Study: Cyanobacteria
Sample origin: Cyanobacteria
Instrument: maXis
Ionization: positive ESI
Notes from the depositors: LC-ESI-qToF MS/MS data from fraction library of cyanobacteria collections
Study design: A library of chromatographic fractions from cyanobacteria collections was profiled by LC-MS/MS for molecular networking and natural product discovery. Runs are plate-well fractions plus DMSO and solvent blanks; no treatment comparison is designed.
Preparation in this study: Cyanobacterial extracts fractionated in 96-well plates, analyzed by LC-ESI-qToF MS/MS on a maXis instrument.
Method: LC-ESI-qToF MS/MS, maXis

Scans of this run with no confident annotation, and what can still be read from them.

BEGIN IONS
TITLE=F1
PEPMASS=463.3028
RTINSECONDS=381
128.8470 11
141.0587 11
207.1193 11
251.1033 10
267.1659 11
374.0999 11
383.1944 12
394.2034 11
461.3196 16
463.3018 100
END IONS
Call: Tentative composition C25H44NaO6+. Another ion of the same compound would help confirm this.

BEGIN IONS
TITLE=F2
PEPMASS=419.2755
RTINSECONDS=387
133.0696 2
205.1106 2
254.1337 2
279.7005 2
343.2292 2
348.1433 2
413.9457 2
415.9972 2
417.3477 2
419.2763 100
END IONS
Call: Tentative composition C23H40NaO5+. Another ion of the same compound would help confirm this.

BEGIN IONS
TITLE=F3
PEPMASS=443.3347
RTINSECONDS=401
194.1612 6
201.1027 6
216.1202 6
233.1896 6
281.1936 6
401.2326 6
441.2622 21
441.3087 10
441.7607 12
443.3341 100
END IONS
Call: Composition C23H48NaO6+; not identified further. Another ion of the same compound would help confirm this.

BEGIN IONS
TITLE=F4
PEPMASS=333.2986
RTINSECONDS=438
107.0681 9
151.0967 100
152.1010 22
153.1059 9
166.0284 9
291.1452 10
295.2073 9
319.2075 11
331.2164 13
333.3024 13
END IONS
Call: Tentative composition C19H41O4+. Confidence 0.59.
Peaks:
333.3024: C19H41O4+ (precursor)
151.0967: C6H15O4+ (loss of C13H26)
Structure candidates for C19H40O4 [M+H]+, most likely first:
2-[2-(2-tridecoxyethoxy)ethoxy]ethanol, CCCCCCCCCCCCCOCCOCCOCCO (0.45)
other (0.55)

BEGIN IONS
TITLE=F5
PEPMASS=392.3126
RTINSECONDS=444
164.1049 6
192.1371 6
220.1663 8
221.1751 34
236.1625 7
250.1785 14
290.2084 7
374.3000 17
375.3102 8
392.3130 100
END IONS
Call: Tentative composition C24H42NO3+. This scan alone may not settle the call. Confidence 0.77.
Peaks:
392.3130: C24H42NO3+ (precursor)
290.2084: C18H28NO2+ (loss of C6H14O)
250.1785: C15H24NO2+ (loss of C9H18O)
236.1625: C14H22NO2+ (loss of C10H20O)
192.1371: C12H18NO+

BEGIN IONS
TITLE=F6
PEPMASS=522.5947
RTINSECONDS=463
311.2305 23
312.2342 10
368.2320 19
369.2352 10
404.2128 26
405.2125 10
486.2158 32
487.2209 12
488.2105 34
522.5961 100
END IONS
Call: Tentative composition C36H76N+. This scan alone may not settle the call. Much of the strong signal is not assigned to this ion.

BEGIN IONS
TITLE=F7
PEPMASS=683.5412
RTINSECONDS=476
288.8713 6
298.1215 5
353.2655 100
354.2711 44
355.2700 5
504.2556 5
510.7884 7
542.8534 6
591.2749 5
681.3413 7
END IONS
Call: Tentative composition C38H76NaO8+. This scan alone may not settle the call. Confidence 0.86.

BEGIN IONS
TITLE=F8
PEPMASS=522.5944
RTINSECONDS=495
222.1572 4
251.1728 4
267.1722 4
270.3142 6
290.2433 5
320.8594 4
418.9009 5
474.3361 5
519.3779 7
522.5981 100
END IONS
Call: Tentative composition C36H76N+. This scan alone may not settle the call.

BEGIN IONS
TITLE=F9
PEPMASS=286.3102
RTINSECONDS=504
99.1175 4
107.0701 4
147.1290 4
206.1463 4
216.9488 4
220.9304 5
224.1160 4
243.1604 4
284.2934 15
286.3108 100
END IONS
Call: Tentative composition C18H40NO+.

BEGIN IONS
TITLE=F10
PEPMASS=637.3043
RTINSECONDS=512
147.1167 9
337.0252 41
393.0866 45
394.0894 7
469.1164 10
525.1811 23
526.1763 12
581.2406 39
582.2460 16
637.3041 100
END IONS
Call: Tentative composition C33H51O8P2+. Confidence 0.58.
Peaks:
637.3041: C33H51O8P2+ (precursor)
581.2406: C29H43O8P2+ (loss of C4H8)
525.1811: C25H35O8P2+ (loss of C8H16)
469.1164: C21H27O8P2+ (loss of C12H24)
393.0866: C15H23O8P2+
147.1167: C11H15+
Structure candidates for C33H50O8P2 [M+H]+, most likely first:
CC(C)(C)c1ccc(OP2(=O)OCC3(CO2)COP(=O)(Oc2ccc(C(C)(C)C)cc2C(C)(C)C)OC3)c(C(C)(C)C)c1 (0.47)
other (0.53)

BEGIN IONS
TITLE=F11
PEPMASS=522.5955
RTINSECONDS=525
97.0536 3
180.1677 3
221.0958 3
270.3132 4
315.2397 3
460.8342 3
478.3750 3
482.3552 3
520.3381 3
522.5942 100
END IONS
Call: Tentative composition C36H76N+. This scan alone may not settle the call.

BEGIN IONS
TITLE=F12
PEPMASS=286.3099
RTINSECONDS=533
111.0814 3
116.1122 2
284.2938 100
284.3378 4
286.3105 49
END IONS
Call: Tentative composition C18H40NO+. This scan alone may not settle the call.

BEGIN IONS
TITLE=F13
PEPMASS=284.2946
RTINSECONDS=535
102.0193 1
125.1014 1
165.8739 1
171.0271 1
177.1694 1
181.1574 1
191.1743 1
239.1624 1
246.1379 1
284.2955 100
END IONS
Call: Tentative composition C18H38NO+. This scan alone may not settle the call.

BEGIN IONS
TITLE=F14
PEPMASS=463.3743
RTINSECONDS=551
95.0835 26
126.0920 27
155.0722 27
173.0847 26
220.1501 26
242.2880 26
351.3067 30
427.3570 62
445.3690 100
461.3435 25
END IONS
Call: Tentative composition C29H51O4+. This scan alone may not settle the call. Much of the strong signal is not assigned to this ion.

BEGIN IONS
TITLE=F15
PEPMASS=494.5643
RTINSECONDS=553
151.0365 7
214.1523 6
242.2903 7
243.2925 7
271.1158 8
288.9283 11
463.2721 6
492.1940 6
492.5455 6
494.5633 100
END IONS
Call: Tentative composition C34H72N+. This scan alone may not settle the call.

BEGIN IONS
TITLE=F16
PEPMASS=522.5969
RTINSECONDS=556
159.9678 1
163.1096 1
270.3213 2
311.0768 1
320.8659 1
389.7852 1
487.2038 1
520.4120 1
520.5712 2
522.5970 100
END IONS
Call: Tentative composition C36H76N+. This scan alone may not settle the call.

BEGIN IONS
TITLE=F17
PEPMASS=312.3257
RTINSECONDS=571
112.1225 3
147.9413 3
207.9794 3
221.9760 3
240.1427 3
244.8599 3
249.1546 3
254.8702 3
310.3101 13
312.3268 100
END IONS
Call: Tentative composition C20H42NO+. This scan alone may not settle the call.

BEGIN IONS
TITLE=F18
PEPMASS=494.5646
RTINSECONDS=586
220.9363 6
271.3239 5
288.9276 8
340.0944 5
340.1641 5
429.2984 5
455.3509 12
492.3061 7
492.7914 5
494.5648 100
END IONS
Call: Tentative composition C34H72N+. This scan alone may not settle the call.

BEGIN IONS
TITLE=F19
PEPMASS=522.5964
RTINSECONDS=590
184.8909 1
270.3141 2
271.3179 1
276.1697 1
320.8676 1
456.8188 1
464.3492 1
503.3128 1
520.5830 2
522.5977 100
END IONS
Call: Tentative composition C36H76N+.

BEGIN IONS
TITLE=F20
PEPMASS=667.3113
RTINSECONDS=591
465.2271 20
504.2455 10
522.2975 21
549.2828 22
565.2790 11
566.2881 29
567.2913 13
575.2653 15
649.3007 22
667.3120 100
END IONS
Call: C38H43N4O7+; most likely C38H42N4O7 as [M+H]+. No structure assigned. Confidence 0.89.
Peaks:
667.3120: C38H43N4O7+ (precursor)
649.3007: C38H41N4O6+ (loss of H2O)
575.2653: C35H35N4O4+ (loss of C3H8O3)
565.2790: C34H37N4O4+ (loss of C4H6O3)
Structure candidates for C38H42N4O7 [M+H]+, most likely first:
C=Cc1c(C)c2cc3nc(c4c5nc(cc6[nH]c(cc1[nH]2)c(C)c6CC)C(C)=C5C(=O)OC4(O)C(=O)OCC)C(CCC(=O)OCC)C3C (0.44)
COC(=O)CCC1=C(C)C2=NC1=CC1=NC(=Cc3[nH]c(c(=C(C)O)c3C)=CC3=NC(=C2)C(CCC(=O)OC)=C3C)C(C)=C1CCC(=O)OC (0.06)
CCOC(=O)CC(O)=c1c(C)c2[nH]c1=CC1=NC(=CC3=NC(=CC4=NC(=C2)C(C)=C4CCC(=O)OC)C(CCC(=O)OC)=C3C)C(C)=C1C (0.04)
other (0.46)

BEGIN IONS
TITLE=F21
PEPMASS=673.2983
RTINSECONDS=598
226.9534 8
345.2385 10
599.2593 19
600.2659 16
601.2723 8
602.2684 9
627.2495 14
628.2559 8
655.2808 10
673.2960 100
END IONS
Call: C38H42N4NaO6+; most likely C38H42N4O6 as [M+Na]+. No structure assigned. This scan alone may not settle the call. Confidence 0.86.
Peaks:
673.2960: C38H42N4NaO6+ (precursor)
627.2495: C37H36N2NaO6+ (loss of CH6N2)
600.2659: C37H39NNaO5+ (loss of CH3N3O)

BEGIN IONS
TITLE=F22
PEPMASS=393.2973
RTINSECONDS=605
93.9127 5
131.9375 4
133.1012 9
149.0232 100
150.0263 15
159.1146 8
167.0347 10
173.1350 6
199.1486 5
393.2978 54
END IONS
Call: C22H42NaO4+; most likely C22H42O4 as [M+Na]+. No structure assigned.

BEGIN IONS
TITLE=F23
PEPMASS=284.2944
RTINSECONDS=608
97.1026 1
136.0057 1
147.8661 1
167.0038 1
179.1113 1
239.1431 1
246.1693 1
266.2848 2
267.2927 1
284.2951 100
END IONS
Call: Tentative composition C18H38NO+.

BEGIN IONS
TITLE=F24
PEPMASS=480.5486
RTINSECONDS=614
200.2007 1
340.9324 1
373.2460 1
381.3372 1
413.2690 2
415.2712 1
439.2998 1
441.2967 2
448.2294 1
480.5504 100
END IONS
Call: Tentative composition C33H70N+. This scan alone may not settle the call.

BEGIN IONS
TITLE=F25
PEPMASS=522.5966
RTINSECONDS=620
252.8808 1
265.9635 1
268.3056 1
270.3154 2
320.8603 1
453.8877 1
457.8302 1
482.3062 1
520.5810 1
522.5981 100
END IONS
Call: Tentative composition C36H76N+.

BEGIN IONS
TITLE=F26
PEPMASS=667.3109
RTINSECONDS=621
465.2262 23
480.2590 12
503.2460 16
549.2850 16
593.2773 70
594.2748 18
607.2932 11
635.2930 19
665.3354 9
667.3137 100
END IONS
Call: C38H43N4O7+; most likely C38H42N4O7 as [M+H]+. No structure assigned. Likely class: Tetrapyrroles and derivatives. Confidence 0.82.
Peaks:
667.3137: C38H43N4O7+ (precursor)
635.2930: C37H39N4O6+ (loss of CH4O)
607.2932: C36H39N4O5+ (loss of C2H4O2)
593.2773: C35H37N4O5+ (loss of C3H6O2)
Structure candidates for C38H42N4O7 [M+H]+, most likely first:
COC(=O)CCC1=C(C)c2cc3[nH]c(cc4nc(cc5[nH]c(cc1n2)c(C)c5CCC(=O)OC)C(CCC(=O)OC)=C4C)c(C)c3C(C)=O (0.22)
C=Cc1c2[nH]c(c1C)C=C1N=C(C(=C(O)C(=O)OC)C3=NC(=CC4=NC(=C2)C(C)=C4CC)C(C)=C3C(=O)OC)C(CCC(=O)OCC)C1C (0.05)
CCC1=C(C)C2=NC1=CC1=C(C)C3=C(O)C(C)(C(=O)OC)C(=C4NC(=CC5=NC(=C2)C(CC(=O)OC)=C5C)C(C)C4CCC(=O)OC)C3=N1 (0.04)
other (0.69)

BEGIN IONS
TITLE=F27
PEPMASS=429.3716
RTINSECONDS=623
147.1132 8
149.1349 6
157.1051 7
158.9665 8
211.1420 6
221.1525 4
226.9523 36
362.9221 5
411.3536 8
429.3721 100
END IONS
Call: Tentative composition C29H49O2+. This scan alone may not settle the call.

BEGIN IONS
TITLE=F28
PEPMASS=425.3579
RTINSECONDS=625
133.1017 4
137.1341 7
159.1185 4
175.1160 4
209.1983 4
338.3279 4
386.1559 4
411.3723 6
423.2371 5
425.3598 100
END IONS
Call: Tentative composition C24H50NaO4+. Another ion of the same compound would help confirm this.

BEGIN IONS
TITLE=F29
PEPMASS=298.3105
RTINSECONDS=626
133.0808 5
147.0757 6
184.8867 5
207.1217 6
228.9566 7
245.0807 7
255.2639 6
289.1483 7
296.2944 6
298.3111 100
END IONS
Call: Tentative composition C19H40NO+.

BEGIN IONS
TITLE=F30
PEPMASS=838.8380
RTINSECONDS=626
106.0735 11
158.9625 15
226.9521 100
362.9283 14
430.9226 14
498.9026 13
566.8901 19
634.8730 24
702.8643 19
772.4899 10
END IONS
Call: Reads as salt cluster ion (C12H8O20F6Na11+). This scan alone may not settle the call. Confidence 0.90.

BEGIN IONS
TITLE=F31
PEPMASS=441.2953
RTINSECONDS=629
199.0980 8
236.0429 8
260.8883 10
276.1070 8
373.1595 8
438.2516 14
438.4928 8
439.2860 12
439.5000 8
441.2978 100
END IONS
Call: Tentative composition C26H42NaO4+. This scan alone may not settle the call.

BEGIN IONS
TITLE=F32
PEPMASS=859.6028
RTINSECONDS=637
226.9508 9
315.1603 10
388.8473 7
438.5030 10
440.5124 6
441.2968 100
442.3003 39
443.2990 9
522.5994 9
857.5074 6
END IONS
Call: Composition C52H84NaO8+; not identified further. This scan alone may not settle the call. Confidence 0.97.
Peaks:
315.1603: C19H23O4+

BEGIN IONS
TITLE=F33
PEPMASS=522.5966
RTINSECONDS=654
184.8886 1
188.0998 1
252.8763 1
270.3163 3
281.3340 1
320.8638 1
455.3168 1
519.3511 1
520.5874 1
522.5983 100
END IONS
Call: Tentative composition C36H76N+.

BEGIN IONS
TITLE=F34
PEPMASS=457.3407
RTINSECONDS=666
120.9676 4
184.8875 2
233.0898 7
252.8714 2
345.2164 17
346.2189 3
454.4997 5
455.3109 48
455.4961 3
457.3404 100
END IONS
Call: Composition C24H51NaO4P+; not identified further.
